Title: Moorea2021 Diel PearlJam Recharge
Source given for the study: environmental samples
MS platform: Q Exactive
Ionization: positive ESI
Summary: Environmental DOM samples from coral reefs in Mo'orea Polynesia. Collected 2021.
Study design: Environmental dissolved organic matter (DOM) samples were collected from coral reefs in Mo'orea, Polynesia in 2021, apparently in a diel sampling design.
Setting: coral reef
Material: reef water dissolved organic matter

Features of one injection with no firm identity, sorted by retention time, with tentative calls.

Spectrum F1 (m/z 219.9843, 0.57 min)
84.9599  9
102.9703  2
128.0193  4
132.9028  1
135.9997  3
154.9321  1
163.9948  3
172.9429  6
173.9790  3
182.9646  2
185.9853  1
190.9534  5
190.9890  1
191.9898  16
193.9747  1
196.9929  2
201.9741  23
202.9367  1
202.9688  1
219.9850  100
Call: Precursor loses H2O to 201.9741, CO to 191.9898, CH2O2 to 173.9790.

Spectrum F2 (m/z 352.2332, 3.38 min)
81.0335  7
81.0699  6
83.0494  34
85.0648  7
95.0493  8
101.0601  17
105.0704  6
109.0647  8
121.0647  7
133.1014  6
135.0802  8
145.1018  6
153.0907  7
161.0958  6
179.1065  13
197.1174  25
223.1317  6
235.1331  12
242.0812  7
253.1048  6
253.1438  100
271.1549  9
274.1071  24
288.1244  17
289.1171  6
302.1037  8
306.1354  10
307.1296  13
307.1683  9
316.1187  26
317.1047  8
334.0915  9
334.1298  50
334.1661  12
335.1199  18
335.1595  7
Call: Tentative composition C16H34NO7+.

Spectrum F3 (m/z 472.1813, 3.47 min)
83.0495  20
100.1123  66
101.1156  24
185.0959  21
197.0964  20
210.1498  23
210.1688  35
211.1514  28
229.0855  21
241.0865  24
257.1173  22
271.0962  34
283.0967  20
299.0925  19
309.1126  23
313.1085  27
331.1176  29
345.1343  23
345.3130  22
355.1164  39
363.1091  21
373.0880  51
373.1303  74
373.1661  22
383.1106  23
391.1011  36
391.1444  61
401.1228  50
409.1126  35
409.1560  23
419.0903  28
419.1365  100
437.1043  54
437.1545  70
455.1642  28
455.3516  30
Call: Small ions: 100.1123 C6H14N+, 83.0495 C5H7O+.

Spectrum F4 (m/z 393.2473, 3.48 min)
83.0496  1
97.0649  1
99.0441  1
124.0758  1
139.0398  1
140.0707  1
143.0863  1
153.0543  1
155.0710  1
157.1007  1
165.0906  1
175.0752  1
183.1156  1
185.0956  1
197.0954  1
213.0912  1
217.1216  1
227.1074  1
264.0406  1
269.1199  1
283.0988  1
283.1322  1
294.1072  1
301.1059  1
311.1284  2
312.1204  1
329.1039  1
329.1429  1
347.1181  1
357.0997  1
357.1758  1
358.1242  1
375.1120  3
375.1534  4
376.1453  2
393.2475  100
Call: Composition C18H34N4NaO4+; not identified further. This ion alone may not settle the call.
